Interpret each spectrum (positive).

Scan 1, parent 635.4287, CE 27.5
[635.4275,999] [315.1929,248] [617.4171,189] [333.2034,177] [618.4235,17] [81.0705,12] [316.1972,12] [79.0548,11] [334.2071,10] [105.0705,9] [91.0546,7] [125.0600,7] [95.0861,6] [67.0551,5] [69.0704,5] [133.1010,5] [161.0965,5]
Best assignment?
Candidate ion formulas, none certain: C35H59N2O8+, score 0.27. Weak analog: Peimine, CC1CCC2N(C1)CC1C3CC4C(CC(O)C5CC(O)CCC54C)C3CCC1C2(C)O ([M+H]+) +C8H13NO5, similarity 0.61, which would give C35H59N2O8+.

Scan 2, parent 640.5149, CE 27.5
[81.0705,999] [C6H9+] [57.0707,937] [C4H9+] [95.0861,808] [C7H11+] [91.0550,675] [C7H7+] [79.0550,610] [C6H7+] [313.2724,595] [93.0705,585] [C7H9+] [67.0551,583] [C5H7+] [71.0863,538] [C5H11+] [105.0701,483] [C8H9+] [69.0708,469] [C5H9+] [55.0552,424] [C4H7+] [57.0343,398] [C3H5O+] [547.4343,381] [107.0861,379] [C8H11+] [119.0857,338] [C9H11+] [83.0860,334] [C6H11+] [109.1016,327] [C8H13+] [159.1170,301] [C12H15+] [85.1018,277] [C6H13+] [131.0854,265] [C10H11+] [145.1013,265] [C11H13+] [507.4006,260] [117.0703,246] [C9H9+] [275.2010,232] [C18H27O2+] [97.1013,231] [C7H13+] [598.2083,222] [133.1016,218] [C10H13+] [349.2365,217] [206.0373,200] [218.1548,190] [C14H20NO+]
What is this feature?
C37H70NO7+; most likely C37H66O7 as [M+NH4]+. No structure assigned. (p = 0.71).

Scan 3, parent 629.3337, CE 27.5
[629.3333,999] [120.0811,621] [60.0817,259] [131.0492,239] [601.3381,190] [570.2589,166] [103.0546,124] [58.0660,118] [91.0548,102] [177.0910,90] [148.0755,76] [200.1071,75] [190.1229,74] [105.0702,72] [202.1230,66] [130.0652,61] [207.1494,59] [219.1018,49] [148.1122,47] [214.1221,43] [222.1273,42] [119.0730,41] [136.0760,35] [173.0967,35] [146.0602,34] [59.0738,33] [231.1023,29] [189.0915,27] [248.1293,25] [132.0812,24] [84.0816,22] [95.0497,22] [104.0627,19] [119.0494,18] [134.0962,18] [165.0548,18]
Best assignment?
Precursor loses CO to 601.3381. By mass alone: 148.1122 C10H14N+, 148.0755 C9H10NO+, 136.0760 C8H10NO+, 130.0652 C9H8N+, 120.0811 C8H10N+, 105.0702 C8H9+, 103.0546 C8H7+, 91.0548 C7H7+.

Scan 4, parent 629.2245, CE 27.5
[569.2029,999] [C31H29N4O7+ (C2H4O2 lost)] [629.2231,830] [precursor] [541.2086,334] [C30H29N4O6+ (C3H4O3 lost)] [441.1929,332] [C26H25N4O3+] [597.1979,288] [C32H29N4O8+ (CH4O lost)] [467.1718,229] [C27H23N4O4+] [468.1780,202] [C24H26N3O7+] [453.1538,198] [439.1361,160] [496.1710,147] [C25H26N3O8+] [570.2056,147] [469.1869,128] [425.1625,125] [601.2297,113] [C32H33N4O8+ (CO lost)] [481.1471,110] [C24H23N3O8+•] [426.1686,79] [440.1919,70] [454.1578,60] [411.1451,54] [513.2175,54] [542.2106,53] [412.1531,51] [442.1960,42] [598.2000,40] [500.2057,38] [497.1708,33] [413.1613,32] [495.1635,31] [512.2081,31] [427.1757,28] [428.1839,28] [438.1227,27] [484.2182,27] [452.1412,26] [482.1480,25] [410.1385,23]
Which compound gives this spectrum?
Tentative composition C33H33N4O9+. (p = 0.59).

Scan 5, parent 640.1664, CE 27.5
[120.0810,999] [C8H10N+] [166.0864,433] [C9H12NO2+] [103.0547,67] [C8H7+] [131.0492,25] [107.0496,18] [149.0598,18] [121.0844,16] [93.0703,11]
Identity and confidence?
Tentative composition C31H30NO14+. (p = 0.51).

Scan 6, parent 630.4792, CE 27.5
[89.0603,999] [C4H9O2+] [133.0861,506] [C6H13O3+] [57.0708,338] [C4H9+] [71.0863,251] [C5H11+] [489.3581,236] [177.1122,231] [C8H17O4+] [85.1018,196] [C6H13+] [67.0551,171] [C5H7+] [109.1017,112] [C8H13+] [243.2316,105] [C15H31O2+] [73.0656,86] [C4H9O+] [613.4495,85] [87.0447,79] [C4H7O2+] [117.0913,77] [C6H13O2+] [81.0706,65] [C6H9+] [287.2579,61] [C17H35O3+] [55.0551,53] [C4H7+] [79.0550,50] [C6H7+] [93.0705,47] [C7H9+] [221.1387,45] [C10H21O5+] [95.0862,40] [C7H11+] [155.1799,40] [C11H23+] [91.0549,38] [630.4823,38] [precursor] [83.0863,37] [99.1173,35] [199.2060,34] [459.2791,34] [69.0706,30] [107.0706,24] [119.0860,24] [97.1019,23] [107.0858,22] [131.0707,22] [130.0865,20] [161.1177,20]
What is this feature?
Tentatively CCCCCCCCCCCOCCOCCOCCOCCOCCOCCOCCOCCOCCOCCO or a related isomer (C31H64O11, [M+NH4]+). Class: Organooxygen compounds. (p = 0.58).
Possible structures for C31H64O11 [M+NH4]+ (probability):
CCCCCCCCCCCOCCOCCOCCOCCOCCOCCOCCOCCOCCOCCO: 58%
other: 42%

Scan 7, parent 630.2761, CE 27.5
[167.0704,999] [C9H11O3+] [383.1487,414] [217.0860,398] [C13H13O3+] [205.0860,380] [C12H13O3+] [401.1595,354] [385.1648,293] [231.1015,288] [C14H15O3+] [173.0599,235] [C11H9O2+] [107.0496,145] [C7H7O+] [247.0963,127] [C14H15O4+] [190.0625,124] [C11H10O3+•] [265.1075,123] [C14H17O5+] [145.0649,116] [C10H9O+] [330.1099,111] [C18H18O6+•] [235.0956,95] [187.0754,93] [C12H11O2+] [85.0290,89] [C4H5O2+] [181.0866,75] [C10H13O3+] [117.0703,69] [C9H9+] [156.0570,65] [315.0848,64] [79.0551,61] [C6H7+] [159.0805,59] [C11H11O+] [81.0340,56] [C5H5O+] [219.1016,55] [C13H15O3+] [123.0442,48] [C7H7O2+] [199.0754,48] [C13H11O2+] [291.1006,48] [351.1204,47] [371.1484,47] [69.0343,44] [C4H5O+] [368.1235,44] [95.0495,40] [C6H7O+] [307.0968,40] [C19H15O4+] [97.0288,38] [131.0857,38]
Which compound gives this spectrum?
Tentatively COc1cc(C(OC)C2COC(c3cc(OC)c(O)c(OC)c3)C2COC2OC(CO)C(O)C(O)C2O)cc(OC)c1O or a related isomer (C29H40O14, [M+NH4]+). Class: Lignan glycosides. (p = 0.52).
Possible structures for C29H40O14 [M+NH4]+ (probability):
COc1cc(C(OC)C2COC(c3cc(OC)c(O)c(OC)c3)C2COC2OC(CO)C(O)C(O)C2O)cc(OC)c1O: 41%
COc1cc(C2OCC(C(OC)c3cc(OC)c(OC4OC(CO)C(O)C(O)C4O)c(OC)c3)C2CO)cc(OC)c1O (in silico): 4%
other: 55%

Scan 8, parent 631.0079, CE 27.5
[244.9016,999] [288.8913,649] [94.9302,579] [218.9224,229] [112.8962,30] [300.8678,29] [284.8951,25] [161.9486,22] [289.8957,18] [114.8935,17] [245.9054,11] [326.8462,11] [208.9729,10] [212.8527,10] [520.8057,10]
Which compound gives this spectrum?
Reads as inorganic or metal-containing ion. (p = 0.65).

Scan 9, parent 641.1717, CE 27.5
[317.0655,999] [C16H13O7+] [302.0419,111] [C15H10O7+•] [479.1183,95] [C22H23O12+] [85.0290,67] [C4H5O2+] [153.0181,48] [C7H5O4+] [318.0688,42] [285.0390,34] [274.0474,30] [97.0291,26] [69.0343,24] [229.0495,22] [257.0443,15] [127.0388,13] [145.0501,12] [61.0294,11] [246.0535,11] [273.0388,11] [81.0341,10] [228.0418,10]
Best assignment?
C28H33O17+; most likely C28H32O17 as [M+H]+. No structure assigned. Class: Flavonoids. (p = 0.99).
Possible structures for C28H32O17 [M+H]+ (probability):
Isorhamnetin 3-gentiobioside, COc1cc(-c2oc3cc(O)cc(O)c3c(=O)c2OC2OC(COC3OC(CO)C(O)C(O)C3O)C(O)C(O)C2O)ccc1O: 30%
Isorhamnetin 3-sophoroside, COc1cc(-c2oc3cc(O)cc(O)c3c(=O)c2OC2OC(CO)C(O)C(O)C2OC2OC(CO)C(O)C(O)C2O)ccc1O: 9%
RH-Mpap, COc1cc(O)c2c(=O)c(OC3OC(CO)C(O)C(O)C3OC3OC(CO)C(O)C(O)C3O)c(-c3ccc(O)c(O)c3)oc2c1: 3%
other: 58%

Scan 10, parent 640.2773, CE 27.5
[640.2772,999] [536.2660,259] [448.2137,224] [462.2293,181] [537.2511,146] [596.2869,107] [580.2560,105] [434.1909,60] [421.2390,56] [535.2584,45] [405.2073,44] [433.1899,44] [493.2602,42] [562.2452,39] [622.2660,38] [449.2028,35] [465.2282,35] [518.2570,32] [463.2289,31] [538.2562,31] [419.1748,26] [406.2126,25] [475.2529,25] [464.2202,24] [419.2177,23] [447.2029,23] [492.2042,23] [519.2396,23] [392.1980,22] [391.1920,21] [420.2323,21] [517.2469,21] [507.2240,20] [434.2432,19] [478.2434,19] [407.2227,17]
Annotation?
Precursor loses H2O to 622.2660, CO2 to 596.2869, C2H4O2 to 580.2560.

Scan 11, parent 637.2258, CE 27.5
[637.2251,999] [precursor] [440.1451,43] [C22H25NaO8+•] [410.1330,22] [C21H23NaO7+•] [425.1219,15] [C21H22NaO8+] [395.1114,12] [C20H20NaO7+] [184.0723,6] [C9H12O4+•] [177.0554,5] [C10H9O3+] [536.4485,5] [611.7925,5]
Annotation?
Tentatively COc1ccc(C(O)C(CO)Oc2c(OC)cc(C3OCC4C(c5cc(OC)c(O)c(OC)c5)OCC34)cc2OC)cc1O or a related isomer (C32H38O12, [M+Na]+). Class: Furanoid lignans. (p = 0.52).
Possible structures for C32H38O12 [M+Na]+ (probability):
buddlenol C, COc1cc(C(O)C(CO)Oc2c(OC)cc(C3OCC4C(c5cc(OC)c(O)c(OC)c5)OCC34)cc2OC)ccc1O: 30%
COc1cc(C(O)C(OC)Oc2c(OC)cc(C3OCC4C(c5cc(OC)c(O)c(OC)c5)OCC34)cc2OC)ccc1O: 11%
COc1cc(C2OCC3C(c4cc(OC)c(OC(CO)C(O)c5cccc(O)c5OC)c(OC)c4)OCC23)cc(OC)c1O: 7%
COc1ccc(C(O)C(CO)Oc2c(OC)cc(C3OCC4C(c5cc(OC)c(O)c(OC)c5)OCC34)cc2OC)cc1O: 7%
COc1cc(C(O)C(CO)Oc2c(OC)cc(C3OC(c4cc(OC)c(O)c(OC)c4)C4COCC34)cc2OC)ccc1O: 3%
other: 42%

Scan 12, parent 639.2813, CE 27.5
[639.2810,999] [precursor] [449.1957,100] [C27H29O6+] [579.2595,67] [C34H35N4O5+ (C2H4O2 lost)] [477.1870,57] [464.2211,56] [463.2167,53] [C34H27N2+] [564.2366,52] [C33H32N4O5+•] [624.2580,48] [C35H36N4O7+•] [421.2045,45] [C29H27NO2+•] [561.2497,45] [C34H33N4O4+ (C2H6O3 lost)] [621.2714,41] [C36H37N4O6+ (H2O lost)] [551.2657,38] [C33H35N4O4+ (C3H4O3 lost)] [535.2391,34] [565.2430,34] [450.2026,33] [C25H28N3O5+] [435.1729,29] [595.2536,29] [436.2292,27] [448.1869,27] [C25H26N3O5+] [523.2305,27] [C28H33N3O7+•] [475.2152,23] [C32H29NO3+•] [407.1872,22] [478.1953,20] [422.2097,18] [461.1993,16] [465.2292,15] [550.2561,15] [C30H36N3O7+ (C6H3N lost)] [433.2136,14] [C26H29N2O4+] [447.2281,14] [C27H31N2O4+] [536.2408,14] [596.2579,14] [491.2017,13] [492.2143,13] [C27H30N3O6+] [533.2117,12] [419.1946,11] [C22H29NO7+•] [434.1743,11]
Which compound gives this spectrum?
C36H39N4O7+; most likely C36H38N4O7 as [M+H]+. No structure assigned. Class: Tetrapyrroles and derivatives. (p = 0.81).

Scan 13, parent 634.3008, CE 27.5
[487.2476,999] [C23H39N2O7S+] [76.0223,277] [C2H6NS+] [469.2373,213] [C23H37N2O6S+] [285.1266,174] [C13H21N2O3S+] [367.1934,149] [C20H31O4S+] [67.0552,138] [C5H7+] [116.0170,131] [C4H6NOS+] [179.0488,116] [162.0221,115] [C5H8NO3S+] [634.3018,108] [precursor] [109.1017,105] [C8H13+] [366.2105,101] [C20H32NO3S+] [84.0451,100] [C4H6NO+] [58.9959,95] [C2H3S+] [291.1954,94] [C18H27O3+] [348.1987,93] [C20H30NO2S+] [559.2717,86] [323.1673,82] [182.1002,79] [C10H16NS+] [95.0862,76] [C7H11+] [231.0431,75] [55.0551,73] [C4H7+] [233.0593,73] [81.0706,71] [C6H9+] [168.0846,66] [C9H14NS+] [126.0373,64] [C6H8NS+] [308.0913,60] [71.0864,57] [C5H11+] [99.0812,55] [C6H11O+] [349.1816,52] [212.1104,50] [C11H18NOS+] [384.2207,49] [C20H34NO4S+] [125.0964,48] [C8H13O+] [130.0504,48] [C5H8NO3+] [170.1001,47] [C9H16NS+] [144.0116,46] [C5H6NO2S+]
Annotation?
C28H48N3O11S+; most likely C28H47N3O11S as [M+H]+. No structure assigned. Class: Carboxylic acids and derivatives. (p = 0.76).

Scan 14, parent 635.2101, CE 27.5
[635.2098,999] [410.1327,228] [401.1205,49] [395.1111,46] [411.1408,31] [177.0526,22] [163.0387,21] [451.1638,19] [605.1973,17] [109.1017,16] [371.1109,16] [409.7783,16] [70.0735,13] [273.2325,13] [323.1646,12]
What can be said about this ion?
C32H36NaO12+; most likely C32H36O12 as [M+Na]+. No structure assigned.

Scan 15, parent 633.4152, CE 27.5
[221.1535,999] [C14H21O2+] [105.0703,699] [C8H9+] [286.1925,685] [C19H26O2+•] [119.0858,611] [C9H11+] [633.4162,606] [precursor] [93.0704,544] [C7H9+] [165.0910,513] [C10H13O2+] [91.0547,464] [C7H7+] [145.1012,433] [C11H13+] [107.0859,416] [C8H11+] [157.1013,363] [C12H13+] [121.1015,351] [C9H13+] [95.0497,349] [C6H7O+] [81.0705,337] [C6H9+] [151.0756,331] [C9H11O2+] [147.0804,328] [C10H11O+] [143.0857,314] [C11H11+] [109.0651,310] [C7H9O+] [95.0861,305] [C7H11+] [133.1013,305] [C10H13+] [131.0857,303] [C10H11+] [123.0807,286] [C8H11O+] [183.1169,273] [C14H15+] [79.0549,266] [C6H7+] [159.1169,250] [C12H15+] [67.0551,219] [C5H7+] [161.0963,218] [C11H13O+] [117.0703,200] [C9H9+] [135.0807,199] [C9H11O+] [167.1072,197] [C10H15O2+] [163.1118,195] [C11H15O+] [129.0697,191] [C10H9+] [299.2014,190] [C20H27O2+] [171.1173,182] [C13H15+] [203.1430,182] [C14H19O+] [159.0803,171] [C11H11O+]
Best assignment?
Tentative composition C40H57O6+. (p = 0.64).

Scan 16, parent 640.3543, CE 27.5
[303.2318,999] [C20H31O2+] [81.0706,946] [C6H9+] [95.0861,649] [C7H11+] [321.2422,592] [C20H33O3+] [93.0704,526] [C7H9+] [109.1018,501] [C8H13+] [121.1014,467] [C9H13+] [123.1170,436] [C9H15+] [107.0859,431] [C8H11+] [69.0707,367] [C5H9+] [105.0703,360] [C8H9+] [339.2534,349] [C20H35O4+] [135.1171,283] [C10H15+] [95.0497,281] [C6H7O+] [147.1170,265] [C11H15+] [85.0291,257] [C4H5O2+] [55.0551,249] [C4H7+] [181.0494,247] [C9H9O4+] [119.0856,245] [C9H11+] [97.1018,239] [C7H13+] [67.0550,231] [C5H7+] [159.1169,209] [C12H15+] [275.2369,187] [C19H31O+] [69.0343,184] [C4H5O+] [127.0390,179] [C6H7O3+] [137.1327,172] [C10H17+] [79.0549,167] [C6H7+] [87.0084,166] [C3H3O3+] [91.0549,164] [C7H7+] [293.2479,154] [C19H33O2+] [551.2840,151] [153.1276,148] [C10H17O+] [139.1120,144] [C9H15O+] [133.1013,140] [C10H13+] [81.0341,139] [C5H5O+] [145.1014,136] [C11H13+]
Annotation?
C29H54NO14+; most likely C29H50O14 as [M+NH4]+. No structure assigned. (p = 0.85).

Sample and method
Species named by the depositors: Sagittaria trifolia
Instrument: Q Exactive
Dataset: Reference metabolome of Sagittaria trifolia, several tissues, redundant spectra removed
